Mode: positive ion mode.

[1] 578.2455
Ion at 126.024, int. 41
Ion at 133.103, int. 9 <C7H17S+>
Ion at 173.135, int. 10 <C10H21S+>
Ion at 199.146, int. 24 <C15H19+>
Ion at 201.164, int. 12 <C15H21+>
Ion at 208.066, int. 49
Ion at 209.131, int. 29 <C16H17+>
Ion at 211.150, int. 16 <C13H23S+>
Ion at 213.159, int. 13
Ion at 225.171, int. 9
Ion at 227.143, int. 28 <C16H19O+>
Ion at 227.178, int. 18 <C17H23+>
Ion at 229.157, int. 9 <C16H21O+>
Ion at 241.198, int. 13 <C15H29S+>
Ion at 319.243, int. 29
Ion at 320.243, int. 13
Ion at 337.252, int. 100
Ion at 338.259, int. 20
Ion at 462.267, int. 96
Ion at 463.271, int. 28
Ion at 464.263, int. 11
Ion at 480.253, int. 8
Identity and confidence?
Tentatively 3-Sulfocholyltaurine, CC(CCC(=O)NCCS(=O)(=O)O)C1CCC2C3C(O)CC4CC(OS(=O)(=O)O)CCC4(C)C3CC(O)C12C or a related isomer (C26H45NO10S2, [M+H-H2O]+). Class: Steroids and steroid derivatives. Confidence 0.52. Eluted at 3.5 min.
Ranked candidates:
  3-Sulfocholyltaurine, CC(CCC(=O)NCCS(=O)(=O)O)C1CCC2C3C(O)CC4CC(OS(=O)(=O)O)CCC4(C)C3CC(O)C12C as [M+H-H2O]+ 0.39
  CC(CCC(=O)NCCS(=O)(=O)O)C1CCC2C3C(O)C=C4CC(OS(=O)(=O)O)CCC4(C)C3CCC12C as [M+H]+ 0.06
  CC(CCC(=O)NCCS(=O)(=O)O)C1CCC2C3C(OS(=O)(=O)O)CC4CC(O)CCC4(C)C3CC(O)C12C as [M+H-H2O]+ 0.05
  something else 0.50

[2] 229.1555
Ion at 96.060, int. 4
Ion at 96.083, int. 5
Ion at 107.026, int. 4
Ion at 124.073, int. 9
Ion at 142.047, int. 6
Ion at 142.087, int. 80 <C7H12NO2+>
Ion at 143.088, int. 10
Ion at 147.050, int. 4
Ion at 229.155, int. 100 <C11H21N2O3+ precursor>
What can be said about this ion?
[M+H]+ of C11H20N2O3; best candidate, uncertain: Tmap, CC(C(=O)N1CCCC1C(=O)[O-])[N+](C)(C)C. This scan alone may not settle the call. Confidence 0.67. Eluted at 0.3 min.
Ranked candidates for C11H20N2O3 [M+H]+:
  Tmap, CC(C(=O)N1CCCC1C(=O)[O-])[N+](C)(C)C 0.67
  something else 0.33

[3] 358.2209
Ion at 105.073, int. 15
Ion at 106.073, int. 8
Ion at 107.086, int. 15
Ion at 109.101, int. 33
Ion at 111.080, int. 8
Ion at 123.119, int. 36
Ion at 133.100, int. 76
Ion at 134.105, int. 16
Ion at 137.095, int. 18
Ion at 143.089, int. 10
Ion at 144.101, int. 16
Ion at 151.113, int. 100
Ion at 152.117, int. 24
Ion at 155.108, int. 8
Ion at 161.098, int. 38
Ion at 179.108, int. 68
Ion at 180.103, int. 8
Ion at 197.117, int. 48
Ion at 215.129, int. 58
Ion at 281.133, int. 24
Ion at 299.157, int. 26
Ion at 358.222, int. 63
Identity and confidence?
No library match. No confident formula. By mass alone: 155.108 C9H15O2+, 109.101 C8H13+, 107.086 C8H11+. Eluted at 3.3 min.

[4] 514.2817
Ion at 126.024, int. 36
Ion at 145.107, int. 12
Ion at 159.119, int. 17 <C9H19S+>
Ion at 185.135, int. 14 <C11H21S+>
Ion at 197.133, int. 12 <C15H17+>
Ion at 199.149, int. 23
Ion at 208.067, int. 20
Ion at 209.134, int. 28 <C13H21S+>
Ion at 211.147, int. 13 <C16H19+>
Ion at 223.147, int. 14 <C17H19+>
Ion at 227.145, int. 47
Ion at 235.150, int. 17
Ion at 253.158, int. 20 <C18H21O+>
Ion at 317.225, int. 37 <C24H29+>
Ion at 323.235, int. 14 <C23H31O+>
Ion at 335.237, int. 100
Ion at 336.238, int. 30
Ion at 351.232, int. 33
Ion at 353.245, int. 58 <C24H33O2+>
Ion at 369.243, int. 12
Ion at 460.252, int. 18 <C26H38NO4S+>
Ion at 478.263, int. 21 <C26H40NO5S+>
What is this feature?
[M+H]+ of C26H43NO7S; best candidate, uncertain: 7-oxo-taurodeoxycholate, CC(CCC(=O)NCCS(=O)(=O)O)C1CCC2C3C(=O)CC4CC(O)CCC4(C)C3CC(O)C12C. Class: Steroids and steroid derivatives. Confidence 0.67. Eluted at 3.8 min.
Ranked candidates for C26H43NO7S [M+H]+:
  7-oxo-taurodeoxycholate, CC(CCC(=O)NCCS(=O)(=O)O)C1CCC2C3C(=O)CC4CC(O)CCC4(C)C3CC(O)C12C 0.67
  something else 0.33

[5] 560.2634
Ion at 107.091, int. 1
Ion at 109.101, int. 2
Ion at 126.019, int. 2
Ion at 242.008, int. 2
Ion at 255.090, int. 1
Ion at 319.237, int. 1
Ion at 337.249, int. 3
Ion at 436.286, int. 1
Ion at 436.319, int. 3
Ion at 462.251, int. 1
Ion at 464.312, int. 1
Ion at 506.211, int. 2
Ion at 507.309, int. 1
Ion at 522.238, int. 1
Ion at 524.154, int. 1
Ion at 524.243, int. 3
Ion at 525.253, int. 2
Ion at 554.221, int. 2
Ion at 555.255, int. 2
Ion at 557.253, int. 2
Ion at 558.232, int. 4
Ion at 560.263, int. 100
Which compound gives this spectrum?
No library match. No confident formula. Losses from the precursor: 2 H2O to 524.243. By mass alone: 109.101 C8H13+. Eluted at 4.4 min.

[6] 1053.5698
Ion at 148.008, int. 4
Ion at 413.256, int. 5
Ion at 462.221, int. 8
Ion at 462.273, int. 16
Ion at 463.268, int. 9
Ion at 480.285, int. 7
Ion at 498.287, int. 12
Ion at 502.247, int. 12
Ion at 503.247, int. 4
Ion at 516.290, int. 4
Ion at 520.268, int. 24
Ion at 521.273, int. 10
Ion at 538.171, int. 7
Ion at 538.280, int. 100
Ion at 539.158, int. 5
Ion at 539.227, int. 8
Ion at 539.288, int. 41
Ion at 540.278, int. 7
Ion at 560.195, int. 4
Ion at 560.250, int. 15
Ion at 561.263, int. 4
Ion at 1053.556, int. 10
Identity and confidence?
Composition C52H90N2NaO14S2+; not identified further. Some main peaks are unassigned, so the spectrum may be mixed. Eluted at 4.4 min.

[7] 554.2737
Ion at 124.077, int. 15
Ion at 148.005, int. 100 <C4H6NO3S+>
Ion at 185.095, int. 10
Ion at 253.156, int. 11 <C16H22NaO+>
Ion at 392.251, int. 11
Ion at 393.236, int. 15
Ion at 411.246, int. 31
Ion at 412.263, int. 10
Ion at 429.261, int. 21
Ion at 462.266, int. 13
Ion at 482.242, int. 13
Ion at 500.220, int. 33
Ion at 500.269, int. 20
Ion at 516.183, int. 13
Ion at 518.226, int. 33
Ion at 520.253, int. 14
Ion at 536.229, int. 66
Ion at 537.199, int. 14
Ion at 537.243, int. 32 <C26H42NaO8S+>
Ion at 538.228, int. 15
Ion at 538.272, int. 11
Ion at 552.221, int. 12
What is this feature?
Tentative composition C26H45NNaO8S+. Class: Steroids and steroid derivatives. Confidence 0.90. Eluted at 3.9 min.

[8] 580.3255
Ion at 148.005, int. 100
Ion at 149.997, int. 6 <C5H5NNaOS+>
Ion at 157.092, int. 4
Ion at 205.181, int. 4
Ion at 215.184, int. 3
Ion at 310.258, int. 4 <C19H36NS+>
Ion at 366.138, int. 3
Ion at 400.268, int. 3
Ion at 435.174, int. 4
Ion at 524.272, int. 7
Ion at 526.293, int. 52
Ion at 527.298, int. 16
Ion at 528.282, int. 3
Ion at 544.225, int. 4
Ion at 544.277, int. 6
Ion at 544.313, int. 6
Ion at 545.321, int. 6
Ion at 560.255, int. 4
Ion at 562.318, int. 10 <C29H49NNaO6S+>
Ion at 563.318, int. 4
Ion at 564.262, int. 4
Ion at 578.290, int. 3
Best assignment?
Likely formula C29H51NO7S ([M+Na]+, ion C29H51NNaO7S+). Class: Steroids and steroid derivatives. Confidence 0.88. Eluted at 4.6 min.

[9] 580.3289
Ion at 148.005, int. 100 <C4H6NO3S+>
Ion at 400.301, int. 8
Ion at 419.277, int. 6
Ion at 524.231, int. 8
Ion at 524.277, int. 22
Ion at 525.288, int. 9
Ion at 526.298, int. 51
Ion at 527.289, int. 19
Ion at 528.284, int. 8
Ion at 542.271, int. 8
Ion at 544.247, int. 5
Ion at 544.292, int. 10
Ion at 544.320, int. 13
Ion at 545.305, int. 7
Ion at 560.259, int. 5
Ion at 562.275, int. 9
Ion at 562.321, int. 8 <C29H49NNaO6S+>
Ion at 564.276, int. 5
Ion at 577.253, int. 5
Ion at 577.285, int. 7
Ion at 578.262, int. 5
Ion at 580.321, int. 11 <C29H51NNaO7S+ precursor>
What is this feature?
Tentative composition C29H51NNaO7S+. Confidence 0.61. Eluted at 4.9 min.

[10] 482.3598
Ion at 104.108, int. 98 <C5H14NO+>
Ion at 124.954, int. 5
Ion at 125.001, int. 17
Ion at 184.075, int. 100
Ion at 185.074, int. 12
Ion at 194.954, int. 4
Ion at 210.052, int. 4 <C6H13NO5P+>
Ion at 278.900, int. 4
Ion at 309.242, int. 4
Ion at 339.290, int. 6 <C21H39O3+>
Ion at 482.353, int. 31
Identity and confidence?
Composition C24H53NO6P+; not identified further. Class: Glycerophospholipids. Confidence 1.00. Eluted at 6.0 min.

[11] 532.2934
Ion at 126.024, int. 65
Ion at 159.116, int. 17 <C12H15+>
Ion at 171.122, int. 15
Ion at 185.131, int. 20 <C14H17+>
Ion at 197.135, int. 24 <C12H21S+>
Ion at 208.065, int. 82 <C7H14NO4S+>
Ion at 209.134, int. 21 <C13H21S+>
Ion at 211.150, int. 22 <C13H23S+>
Ion at 213.163, int. 43 <C16H21+>
Ion at 225.164, int. 20 <C17H21+>
Ion at 227.145, int. 46 <C13H23OS+>
Ion at 235.150, int. 21
Ion at 241.161, int. 17 <C14H25OS+>
Ion at 253.155, int. 16
Ion at 317.224, int. 33 <C24H29+>
Ion at 335.236, int. 100 <C24H31O+>
Ion at 336.240, int. 39
Ion at 353.250, int. 37
Ion at 460.253, int. 80 <C26H38NO4S+>
Ion at 461.254, int. 29
Ion at 462.252, int. 29 <C22H40NO7S+>
Ion at 478.260, int. 46 <C26H40NO5S+>
Identity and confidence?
Tentatively CC(CCC(=O)NCCS(=O)(=O)O)C1CCC2C3C(O)CC4C(O)C(O)CCC4(C)C3CC(O)C12C or a related isomer (C26H45NO8S, [M+H]+). Confidence 0.50. Eluted at 3.9 min.

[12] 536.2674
Ion at 148.006, int. 100 <C4H6NO3S+>
Ion at 149.996, int. 4
Ion at 229.174, int. 4
Ion at 238.166, int. 5 <C10H24NO5+>
Ion at 255.119, int. 4
Ion at 267.174, int. 6
Ion at 337.248, int. 5 <C22H34NaO+>
Ion at 353.245, int. 5
Ion at 375.221, int. 6 <C19H35O5S+>
Ion at 391.227, int. 11
Ion at 393.248, int. 7
Ion at 411.174, int. 5
Ion at 411.247, int. 13 <C24H36NaO4+>
Ion at 412.254, int. 9 <C22H38NO4S+>
Ion at 429.253, int. 6
Ion at 484.237, int. 9
Ion at 500.235, int. 6
Ion at 502.257, int. 8
Ion at 518.250, int. 8 <C26H41NNaO6S+>
Ion at 520.243, int. 6
Ion at 534.257, int. 5
Ion at 536.270, int. 10 <C26H43NNaO7S+ precursor>
Which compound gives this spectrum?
Tentative composition C26H43NNaO7S+. Class: Steroids and steroid derivatives. Confidence 0.80. Eluted at 3.8 min.

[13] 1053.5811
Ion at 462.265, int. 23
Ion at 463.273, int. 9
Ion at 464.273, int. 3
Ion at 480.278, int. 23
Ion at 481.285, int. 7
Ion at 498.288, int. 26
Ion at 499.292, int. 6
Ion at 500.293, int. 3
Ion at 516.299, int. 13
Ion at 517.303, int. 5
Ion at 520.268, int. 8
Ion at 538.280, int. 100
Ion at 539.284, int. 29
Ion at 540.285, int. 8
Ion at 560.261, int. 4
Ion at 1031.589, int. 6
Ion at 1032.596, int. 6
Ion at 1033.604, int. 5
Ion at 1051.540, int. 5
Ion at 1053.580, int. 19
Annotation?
Composition C52H90N2NaO14S2+; not identified further. Some main peaks are unassigned, so the spectrum may be mixed. Eluted at 4.3 min.

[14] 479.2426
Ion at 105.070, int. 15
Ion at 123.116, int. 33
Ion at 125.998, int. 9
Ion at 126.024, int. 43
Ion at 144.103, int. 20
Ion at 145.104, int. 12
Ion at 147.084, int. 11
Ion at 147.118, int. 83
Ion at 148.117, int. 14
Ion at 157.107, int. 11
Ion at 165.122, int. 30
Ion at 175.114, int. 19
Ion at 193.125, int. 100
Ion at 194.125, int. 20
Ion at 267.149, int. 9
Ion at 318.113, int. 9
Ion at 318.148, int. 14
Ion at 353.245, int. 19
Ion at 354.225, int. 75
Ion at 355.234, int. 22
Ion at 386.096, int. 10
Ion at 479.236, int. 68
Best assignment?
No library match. No confident formula. By mass alone: 165.122 C6H17N2O3+, 144.103 C7H14NO2+. Eluted at 3.2 min.

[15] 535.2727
Ion at 126.023, int. 9
Ion at 148.005, int. 73
Ion at 208.068, int. 10
Ion at 213.168, int. 5 <C13H25S+>
Ion at 227.138, int. 8
Ion at 319.243, int. 11
Ion at 337.251, int. 49
Ion at 338.255, int. 11
Ion at 377.248, int. 8
Ion at 395.255, int. 38
Ion at 413.267, int. 44
Ion at 462.265, int. 100
Ion at 463.266, int. 32
Ion at 464.265, int. 13
Ion at 480.276, int. 11
Ion at 484.249, int. 67
Ion at 485.249, int. 8
Ion at 500.212, int. 13
Ion at 502.259, int. 63
Ion at 503.263, int. 9
Ion at 518.218, int. 9
Ion at 520.269, int. 35
Identity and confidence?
Tentative composition C27H44NaO7S+. Another ion of the same compound would help confirm this. Confidence 0.86. Eluted at 4.3 min.

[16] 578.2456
Ion at 126.025, int. 66
Ion at 159.117, int. 17 <C12H15+>
Ion at 183.115, int. 14 <C14H15+>
Ion at 201.164, int. 14 <C15H21+>
Ion at 208.065, int. 48 <C7H14NO4S+>
Ion at 209.061, int. 14 <C11H13O2S+>
Ion at 209.138, int. 42 <C9H21O5+>
Ion at 211.146, int. 17 <C16H19+>
Ion at 213.168, int. 16 <C13H25S+>
Ion at 223.150, int. 18
Ion at 225.160, int. 16
Ion at 227.146, int. 54 <C13H23OS+>
Ion at 227.181, int. 20 <C14H27S+>
Ion at 229.160, int. 15
Ion at 241.189, int. 22
Ion at 295.238, int. 13
Ion at 319.241, int. 29 <C24H31+>
Ion at 337.254, int. 92
Ion at 338.219, int. 13
Ion at 338.254, int. 24
Ion at 462.266, int. 100
Ion at 463.264, int. 27
What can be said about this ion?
Tentatively 3-Sulfocholyltaurine, CC(CCC(=O)NCCS(=O)(=O)O)C1CCC2C3C(O)CC4CC(OS(=O)(=O)O)CCC4(C)C3CC(O)C12C or a related isomer (C26H45NO10S2, [M+H-H2O]+). Class: Steroids and steroid derivatives. Confidence 0.51. Eluted at 3.6 min.
Ranked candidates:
  3-Sulfocholyltaurine, CC(CCC(=O)NCCS(=O)(=O)O)C1CCC2C3C(O)CC4CC(OS(=O)(=O)O)CCC4(C)C3CC(O)C12C as [M+H-H2O]+ 0.39
  CC(CCC(=O)NCCS(=O)(=O)O)C1CCC2C3C(O)C=C4CC(OS(=O)(=O)O)CCC4(C)C3CCC12C as [M+H]+ 0.06
  CC(CCC(=O)NCCS(=O)(=O)O)C1CCC2C3C(OS(=O)(=O)O)CC4CC(O)CCC4(C)C3CC(O)C12C as [M+H-H2O]+ 0.05
  something else 0.50

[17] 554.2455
Ion at 148.007, int. 2
Ion at 161.131, int. 1 <C12H17+>
Ion at 299.238, int. 1 <C21H31O+>
Ion at 321.165, int. 1 <C13H25N2O7+>
Ion at 413.268, int. 1
Ion at 462.263, int. 1
Ion at 484.252, int. 1
Ion at 500.212, int. 4
Ion at 501.232, int. 1
Ion at 502.259, int. 2
Ion at 516.180, int. 1
Ion at 518.227, int. 4 <C29H32N3O6+>
Ion at 519.228, int. 1
Ion at 520.223, int. 1
Ion at 520.315, int. 1
Ion at 534.188, int. 1
Ion at 536.136, int. 1
Ion at 536.234, int. 14 <C29H34N3O7+>
Ion at 537.248, int. 5
Ion at 538.232, int. 1
Ion at 541.222, int. 1
Ion at 554.245, int. 100 <C29H36N3O8+ precursor>
Best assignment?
Tentative composition C29H36N3O8+. This scan alone may not settle the call. Confidence 0.75. Eluted at 4.3 min.

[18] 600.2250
Ion at 109.110, int. 3
Ion at 148.006, int. 91 <C4H6NO3S+>
Ion at 337.251, int. 4
Ion at 377.248, int. 34
Ion at 378.249, int. 9
Ion at 502.155, int. 4
Ion at 502.260, int. 100 <C26H41NNaO5S+>
Ion at 503.263, int. 35
Ion at 504.254, int. 9 <C25H39NNaO8+>
Ion at 520.268, int. 3
Ion at 536.217, int. 3
Ion at 598.280, int. 4
What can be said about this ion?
Likely formula C26H43NO9S2 ([M+Na]+, ion C26H43NNaO9S2+). Class: Steroids and steroid derivatives. Another ion of the same compound would help confirm this. Confidence 0.83. Eluted at 3.8 min.

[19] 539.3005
Ion at 135.006, int. 3
Ion at 148.001, int. 4
Ion at 184.071, int. 3
Ion at 441.267, int. 3
Ion at 441.325, int. 13 <C25H45O6+>
Ion at 442.333, int. 7
Ion at 459.245, int. 8 <C23H39O7S+>
Ion at 459.345, int. 100 <C27H48NaO4+>
Ion at 460.251, int. 3
Ion at 460.350, int. 31
Ion at 461.354, int. 6
Ion at 502.257, int. 4
What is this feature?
Likely formula C27H48O7S ([M+Na]+, ion C27H48NaO7S+). Class: Steroids and steroid derivatives. Confidence 0.84. Eluted at 5.4 min.

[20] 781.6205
Ion at 146.981, int. 20
Ion at 184.074, int. 100
Ion at 184.927, int. 5
Ion at 226.949, int. 6
Ion at 598.534, int. 10
Ion at 598.563, int. 11
Ion at 599.491, int. 13 <C34H68N2O4P+>
Ion at 600.504, int. 6
Ion at 620.641, int. 5
Ion at 722.516, int. 8
Ion at 723.560, int. 5
Ion at 781.618, int. 16 <C45H86N2O6P+ precursor>
Identity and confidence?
Likely formula C45H85N2O6P ([M+H]+, ion C45H86N2O6P+). Class: Sphingolipids. Confidence 0.81. Eluted at 6.7 min.

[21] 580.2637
Ion at 119.088, int. 16 <C6H15S+>
Ion at 126.022, int. 41 <C2H8NO3S+>
Ion at 147.120, int. 16 <C8H19S+>
Ion at 187.151, int. 16 <C11H23S+>
Ion at 201.155, int. 15
Ion at 208.061, int. 23
Ion at 211.150, int. 25 <C13H23S+>
Ion at 215.175, int. 33
Ion at 229.158, int. 22 <C16H21O+>
Ion at 229.196, int. 19 <C17H25+>
Ion at 243.171, int. 17
Ion at 243.212, int. 19
Ion at 321.260, int. 21
Ion at 339.266, int. 39 <C24H35O+>
Ion at 354.172, int. 16
Ion at 438.301, int. 16 <C25H44NO3S+>
Ion at 456.321, int. 89
Ion at 457.325, int. 20
Ion at 464.283, int. 100
Ion at 465.283, int. 39
Ion at 563.328, int. 46
Ion at 564.330, int. 23
Identity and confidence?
Tentatively Taurochenodeoxycholic acid 3-sulfate, CC(CCC(=O)NCCS(=O)(=O)O)C1CCC2C3C(O)CC4CC(OS(=O)(=O)O)CCC4(C)C3CCC12C or a related isomer (C26H45NO9S2, [M+H]+). Class: Steroids and steroid derivatives. Confidence 0.59. Eluted at 4.1 min.
Ranked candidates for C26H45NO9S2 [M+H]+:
  Taurochenodeoxycholic acid 3-sulfate, CC(CCC(=O)NCCS(=O)(=O)O)C1CCC2C3C(O)CC4CC(OS(=O)(=O)O)CCC4(C)C3CCC12C 0.11
  taurodeoxycholic acid 3-sulfate, CC(CCC(=O)NCCS(=O)(=O)O)C1CCC2C3CCC4CC(OS(=O)(=O)O)CCC4(C)C3CC(O)C12C 0.10
  Taurochenodeoxycholic acid 7-sulfate, CC(CCC(=O)NCCS(=O)(=O)O)C1CCC2C3C(OS(=O)(=O)O)CC4CC(O)CCC4(C)C3CCC12C 0.04
  something else 0.75

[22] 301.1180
Ion at 184.108, int. 7
Ion at 185.113, int. 8
Ion at 197.079, int. 5 <C10H13O4+>
Ion at 198.082, int. 23
Ion at 199.085, int. 5
Ion at 210.094, int. 7
Ion at 211.084, int. 5
Ion at 212.096, int. 22
Ion at 213.070, int. 6
Ion at 213.102, int. 38 <C13H13N2O+>
Ion at 214.104, int. 6
Ion at 225.066, int. 15 <C13H9N2O2+>
Ion at 226.076, int. 51
Ion at 227.082, int. 11
Ion at 227.118, int. 17 <C14H15N2O+>
Ion at 229.094, int. 9
Ion at 239.084, int. 5
Ion at 240.088, int. 26
Ion at 241.097, int. 100 <C14H13N2O2+>
Ion at 242.100, int. 14
Ion at 255.113, int. 25 <C15H15N2O2+>
Ion at 283.109, int. 6 <C16H15N2O3+>
What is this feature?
Likely formula C16H16N2O4 ([M+H]+, ion C16H17N2O4+). Confidence 0.77. Eluted at 3.7 min.

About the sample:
Source given for the study: animalia
Acquired on: maXis
Preparation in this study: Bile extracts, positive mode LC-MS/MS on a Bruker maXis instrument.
Method: positive mode LC-MS/MS, maXis
Material: bile
Project: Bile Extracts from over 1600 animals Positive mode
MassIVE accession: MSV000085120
